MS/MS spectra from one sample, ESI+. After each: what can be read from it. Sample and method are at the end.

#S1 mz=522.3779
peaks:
  107.0702: 11  # C4H11O3+
  184.0677: 30
  236.1444: 100  # C17H18N+
  236.2122: 12
  237.1454: 28
  373.1658: 12
  385.1336: 11
  464.2115: 11
  504.3707: 11  # C30H50NO5+ loss of H2O
  522.3765: 31  # C30H52NO6+ precursor
-> Best ion formula, uncertain: C30H52NO6+. Retention 6.4 min.

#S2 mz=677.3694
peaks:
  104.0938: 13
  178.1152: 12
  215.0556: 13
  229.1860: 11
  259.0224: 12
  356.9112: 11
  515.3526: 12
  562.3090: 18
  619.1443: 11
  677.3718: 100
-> Best ion formula, uncertain: C41H49N4O5+. Retention 6.1 min.

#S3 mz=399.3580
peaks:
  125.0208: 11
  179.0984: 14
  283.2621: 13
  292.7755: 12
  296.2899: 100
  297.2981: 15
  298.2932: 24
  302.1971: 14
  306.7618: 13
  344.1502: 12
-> Best ion formula, uncertain: C23H47N2O3+. Much of the strong signal is not assigned to this ion. Retention 6.3 min.

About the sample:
Study organism: Porites
MS platform: maXis
Run details: method: maXis QTOF
Project: Coral Interface Metabolomics
